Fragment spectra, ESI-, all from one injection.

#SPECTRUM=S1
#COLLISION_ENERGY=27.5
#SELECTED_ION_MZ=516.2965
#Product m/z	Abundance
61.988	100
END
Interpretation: Best ion formula, uncertain: C29H42NO7-. Estimated probability 0.81.

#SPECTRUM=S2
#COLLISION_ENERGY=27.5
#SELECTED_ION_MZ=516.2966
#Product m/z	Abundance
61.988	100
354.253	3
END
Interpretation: Best ion formula, uncertain: C29H42NO7-. Estimated probability 0.74.

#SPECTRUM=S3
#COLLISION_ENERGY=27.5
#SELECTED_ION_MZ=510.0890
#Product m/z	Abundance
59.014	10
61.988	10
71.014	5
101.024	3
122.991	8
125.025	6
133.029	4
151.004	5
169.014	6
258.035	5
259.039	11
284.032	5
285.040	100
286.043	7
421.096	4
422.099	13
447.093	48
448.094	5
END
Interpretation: Small ions: 125.025 C6H5O3-, 59.014 C2H3O2-. No confident formula. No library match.

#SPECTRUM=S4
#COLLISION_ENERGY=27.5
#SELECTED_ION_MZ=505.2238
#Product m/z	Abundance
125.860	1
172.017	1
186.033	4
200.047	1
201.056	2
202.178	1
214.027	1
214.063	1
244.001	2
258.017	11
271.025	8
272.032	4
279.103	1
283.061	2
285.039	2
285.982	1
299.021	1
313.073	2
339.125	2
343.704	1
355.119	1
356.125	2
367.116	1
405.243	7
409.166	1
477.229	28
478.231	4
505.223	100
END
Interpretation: Likely formula C30H34O7 ([M-H]-, ion C30H33O7-). Estimated probability 0.85.
Peaks:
  186.033 C11H6O3-•
  201.056 C12H9O3-
  279.103 C18H15O3-
  283.061 C16H11O5-
  313.073 C17H13O6- loss of C13H20O
  339.125 C20H19O5- loss of C10H14O2
  405.243 C27H33O3- loss of C3O4
  409.166 C24H25O6- loss of C6H8O
  477.229 C29H33O6- loss of CO
  505.223 C30H33O7- (precursor)

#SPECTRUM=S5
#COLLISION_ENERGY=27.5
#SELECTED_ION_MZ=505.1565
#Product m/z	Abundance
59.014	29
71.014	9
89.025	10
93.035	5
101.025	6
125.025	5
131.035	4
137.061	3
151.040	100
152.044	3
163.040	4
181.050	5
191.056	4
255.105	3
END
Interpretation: Likely Gaultherin, COC(=O)c1ccccc1OC1OC(COC2OCC(O)C(O)C2O)C(O)C(O)C1O or a close isomer (C19H26O12, [M+CH3COO]-). Estimated probability 0.75.
Peaks:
  59.014 C2H3O2-
  71.014 C3H3O2-
  89.025 C3H5O3-
  93.035 C6H5O-
  101.025 C4H5O3-
  125.025 C6H5O3-
  151.040 C8H7O3-
  163.040 C9H7O3-
  181.050 C9H9O4-
  191.056 C7H11O6-
Structure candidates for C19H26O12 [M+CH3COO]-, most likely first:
  0.37 Gaultherin, COC(=O)c1ccccc1OC1OC(COC2OCC(O)C(O)C2O)C(O)C(O)C1O
  0.63 not listed

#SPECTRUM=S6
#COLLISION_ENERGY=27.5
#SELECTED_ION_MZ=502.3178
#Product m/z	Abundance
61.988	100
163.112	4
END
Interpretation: Best ion formula, uncertain: C29H44NO6-. Estimated probability 0.89.

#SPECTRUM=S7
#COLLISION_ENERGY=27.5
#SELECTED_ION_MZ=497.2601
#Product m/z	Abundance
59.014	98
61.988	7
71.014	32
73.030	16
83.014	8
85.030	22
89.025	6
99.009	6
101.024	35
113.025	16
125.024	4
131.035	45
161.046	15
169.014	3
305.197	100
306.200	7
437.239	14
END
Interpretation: Likely formula C20H38O10 ([M+CH3COO]-, ion C22H41O12-). Estimated probability 0.87.
Peaks:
  59.014 C2H3O2-
  71.014 C3H3O2-
  73.030 C3H5O2-
  83.014 C4H3O2-
  85.030 C4H5O2-
  89.025 C3H5O3-
  99.009 C4H3O3-
  101.024 C4H5O3-
  113.025 C5H5O3-
  131.035 C5H7O4-
  161.046 C6H9O5-
  305.197 C15H29O6- loss of C7H12O6
  437.239 C20H37O10- loss of C2H4O2

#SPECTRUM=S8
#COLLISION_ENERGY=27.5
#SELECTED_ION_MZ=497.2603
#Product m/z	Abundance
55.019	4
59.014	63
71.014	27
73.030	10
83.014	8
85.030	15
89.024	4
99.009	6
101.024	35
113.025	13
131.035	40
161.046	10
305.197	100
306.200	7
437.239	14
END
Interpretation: Likely formula C20H38O10 ([M+CH3COO]-, ion C22H41O12-). Estimated probability 0.87.
Peaks:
  59.014 C2H3O2-
  71.014 C3H3O2-
  73.030 C3H5O2-
  83.014 C4H3O2-
  85.030 C4H5O2-
  99.009 C4H3O3-
  101.024 C4H5O3-
  113.025 C5H5O3-
  131.035 C5H7O4-
  161.046 C6H9O5-
  305.197 C15H29O6- loss of C7H12O6
  437.239 C20H37O10- loss of C2H4O2

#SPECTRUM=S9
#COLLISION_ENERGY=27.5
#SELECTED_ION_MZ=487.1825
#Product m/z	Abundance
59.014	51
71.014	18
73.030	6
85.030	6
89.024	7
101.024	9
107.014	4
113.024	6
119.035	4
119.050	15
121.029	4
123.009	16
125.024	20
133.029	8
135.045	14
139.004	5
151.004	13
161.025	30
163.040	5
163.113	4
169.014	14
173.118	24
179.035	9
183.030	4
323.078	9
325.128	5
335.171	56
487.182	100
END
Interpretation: Tentatively CCCCC(OC1OC(COC(=O)c2cc(O)c(O)c(O)c2)C(O)C(O)C1O)C(C)CC(=O)O or a related isomer (C22H32O12, [M-H]-). Estimated probability 0.50.
Peaks:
  59.014 C2H3O2-
  71.014 C3H3O2-
  73.030 C3H5O2-
  85.030 C4H5O2-
  89.024 C3H5O3-
  101.024 C4H5O3-
  113.024 C5H5O3-
  119.035 C4H7O4-
  119.050 C8H7O-
  121.029 C7H5O2-
  125.024 C6H5O3-
  133.029 C8H5O2-
  135.045 C8H7O2-
  161.025 C9H5O3-
  163.040 C9H7O3-
  163.113 C11H15O-
  169.014 C7H5O5-
  173.118 C9H17O3-
  179.035 C9H7O4-
  183.030 C8H7O5-
  323.078 C15H15O8- loss of C7H16O4
  335.171 C15H27O8- loss of C7H4O4
  487.182 C22H31O12- (precursor)
Structure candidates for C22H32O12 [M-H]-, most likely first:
  0.18 CCCCC(OC1OC(COC(=O)c2cc(O)c(O)c(O)c2)C(O)C(O)C1O)C(C)CC(=O)O
  0.82 not listed

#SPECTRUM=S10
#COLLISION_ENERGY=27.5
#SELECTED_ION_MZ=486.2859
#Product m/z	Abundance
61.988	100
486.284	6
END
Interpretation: Tentative formulas, best first: C28H40NO6- (score 0.62, explains 58%). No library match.

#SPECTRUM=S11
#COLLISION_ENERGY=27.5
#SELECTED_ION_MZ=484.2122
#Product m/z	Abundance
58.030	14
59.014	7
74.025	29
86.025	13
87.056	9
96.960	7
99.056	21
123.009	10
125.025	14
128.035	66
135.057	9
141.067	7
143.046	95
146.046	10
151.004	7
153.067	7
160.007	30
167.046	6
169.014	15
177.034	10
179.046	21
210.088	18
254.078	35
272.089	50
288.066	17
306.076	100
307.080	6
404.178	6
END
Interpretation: Likely formula C22H35N3O7S ([M-H]-, ion C22H34N3O7S-). Likely class: Carboxylic acids and derivatives. Estimated probability 0.75.
Peaks:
  58.030 C2H4NO-
  59.014 C2H3O2-
  74.025 C2H4NO2-
  86.025 C3H4NO2-
  87.056 C3H7N2O-
  96.960 HO4S-
  99.056 C4H7N2O-
  125.025 C6H5O3-
  128.035 C5H6NO3-
  135.057 C7H7N2O-
  141.067 C6H9N2O2-
  143.046 C5H7N2O3-
  146.046 C5H8NO4-
  153.067 C7H9N2O2-
  160.007 C5H6NO3S-
  167.046 C7H7N2O3-
  169.014 C7H5O5-
  179.046 C8H7N2O3-
  210.088 C9H12N3O3-
  254.078 C10H12N3O5-
  272.089 C10H14N3O6-
  288.066 C10H14N3O5S- loss of C12H20O2
  306.076 C10H16N3O6S- loss of C12H18O

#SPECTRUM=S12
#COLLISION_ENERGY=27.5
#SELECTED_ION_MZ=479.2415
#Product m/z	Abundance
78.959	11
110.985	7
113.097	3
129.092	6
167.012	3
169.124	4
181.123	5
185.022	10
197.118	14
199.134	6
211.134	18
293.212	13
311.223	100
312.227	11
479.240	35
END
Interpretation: Likely formula C22H41O9P ([M-H]-, ion C22H40O9P-). Estimated probability 0.73.
Peaks:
  78.959 O3P-
  110.985 CH4O4P-
  129.092 C7H13O2-
  181.123 C11H17O2-
  185.022 C4H10O6P-
  197.118 C11H17O3-
  199.134 C11H19O3-
  211.134 C12H19O3-
  293.212 C18H29O3- loss of C4H11O6P
  311.223 C18H31O4- loss of C4H9O5P
  479.240 C22H40O9P- (precursor)
Structure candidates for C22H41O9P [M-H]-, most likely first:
  0.15 CCCCCC1OC1CC1OC1CCCCCCCC(=O)OCC(O)COP(=O)(O)OC (in silico)
  0.85 not listed

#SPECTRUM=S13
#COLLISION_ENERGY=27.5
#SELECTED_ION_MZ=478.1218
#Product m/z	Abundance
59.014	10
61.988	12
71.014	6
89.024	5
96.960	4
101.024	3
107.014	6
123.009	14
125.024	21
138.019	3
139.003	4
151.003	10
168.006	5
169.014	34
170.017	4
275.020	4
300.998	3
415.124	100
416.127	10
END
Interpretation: Small ions: 125.024 C6H5O3-, 89.024 C3H5O3-, 71.014 C3H3O2-, 59.014 C2H3O2-. No confident formula. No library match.

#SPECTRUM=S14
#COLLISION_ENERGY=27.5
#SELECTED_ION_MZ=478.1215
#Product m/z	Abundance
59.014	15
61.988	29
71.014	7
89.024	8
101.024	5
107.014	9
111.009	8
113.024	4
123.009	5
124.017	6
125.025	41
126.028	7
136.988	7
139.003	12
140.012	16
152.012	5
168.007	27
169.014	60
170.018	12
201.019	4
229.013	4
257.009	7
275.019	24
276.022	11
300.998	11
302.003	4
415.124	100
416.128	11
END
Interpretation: Small ions: 125.025 C6H5O3-, 111.009 C5H3O3-, 89.024 C3H5O3-, 71.014 C3H3O2-, 59.014 C2H3O2-. No confident formula. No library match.

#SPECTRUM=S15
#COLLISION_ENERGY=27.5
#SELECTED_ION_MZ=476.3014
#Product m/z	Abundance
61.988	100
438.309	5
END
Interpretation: Best ion formula, uncertain: C27H42NO6-. Estimated probability 0.71.

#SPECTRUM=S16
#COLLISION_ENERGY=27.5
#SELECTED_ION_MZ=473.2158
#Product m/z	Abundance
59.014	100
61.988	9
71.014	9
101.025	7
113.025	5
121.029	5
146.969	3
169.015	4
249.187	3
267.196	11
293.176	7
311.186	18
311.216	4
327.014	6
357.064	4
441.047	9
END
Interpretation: Small ions: 101.025 C4H5O3-, 71.014 C3H3O2-, 59.014 C2H3O2-. No confident formula. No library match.

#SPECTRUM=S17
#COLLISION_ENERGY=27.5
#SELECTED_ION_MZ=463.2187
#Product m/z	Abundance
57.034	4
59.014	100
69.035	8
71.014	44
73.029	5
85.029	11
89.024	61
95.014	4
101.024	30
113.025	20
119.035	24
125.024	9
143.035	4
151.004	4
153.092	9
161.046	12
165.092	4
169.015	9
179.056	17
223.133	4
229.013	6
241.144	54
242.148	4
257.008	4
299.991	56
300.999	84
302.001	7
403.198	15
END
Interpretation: Likely formula C19H32O9 ([M+CH3COO]-, ion C21H35O11-). Estimated probability 0.82.
Peaks:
  57.034 C3H5O-
  59.014 C2H3O2-
  69.035 C4H5O-
  71.014 C3H3O2-
  73.029 C3H5O2-
  85.029 C4H5O2-
  89.024 C3H5O3-
  95.014 C5H3O2-
  101.024 C4H5O3-
  113.025 C5H5O3-
  119.035 C4H7O4-
  125.024 C6H5O3-
  143.035 C6H7O4-
  153.092 C9H13O2-
  161.046 C6H9O5-
  169.015 C7H5O5-
  179.056 C6H11O6-
  241.144 C13H21O4-
  403.198 C19H31O9- loss of C2H4O2

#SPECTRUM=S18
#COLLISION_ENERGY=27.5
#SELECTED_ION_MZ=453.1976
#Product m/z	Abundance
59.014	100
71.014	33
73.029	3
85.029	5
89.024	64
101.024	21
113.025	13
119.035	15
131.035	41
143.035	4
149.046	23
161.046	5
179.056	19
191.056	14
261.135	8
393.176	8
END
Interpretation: Tentatively 3-Hexenylvicianoside, CCC=CCCOC1OC(COC2OCC(O)C(O)C2O)C(O)C(O)C1O or a related isomer (C17H30O10, [M+CH3COO]-). Likely class: Fatty Acyls. Estimated probability 0.56.
Peaks:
  59.014 C2H3O2-
  71.014 C3H3O2-
  85.029 C4H5O2-
  89.024 C3H5O3-
  101.024 C4H5O3-
  113.025 C5H5O3-
  119.035 C4H7O4-
  131.035 C5H7O4-
  149.046 C5H9O5-
  161.046 C6H9O5-
  179.056 C6H11O6-
  191.056 C7H11O6-
  261.135 C12H21O6- loss of C7H12O6
  393.176 C17H29O10- loss of C2H4O2

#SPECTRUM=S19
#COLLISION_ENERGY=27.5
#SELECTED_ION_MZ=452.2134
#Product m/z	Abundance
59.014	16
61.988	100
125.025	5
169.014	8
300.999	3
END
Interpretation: Tentative formulas, best first: C19H34NO11- (score 0.89, explains 77%). Assuming C19H34NO11-: peaks explained: 169.014 C7H5O5-, 125.025 C6H5O3-, 59.014 C2H3O2-. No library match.

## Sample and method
Study organism: Toxicodendron succedaneum
Acquired on: Q Exactive
Title: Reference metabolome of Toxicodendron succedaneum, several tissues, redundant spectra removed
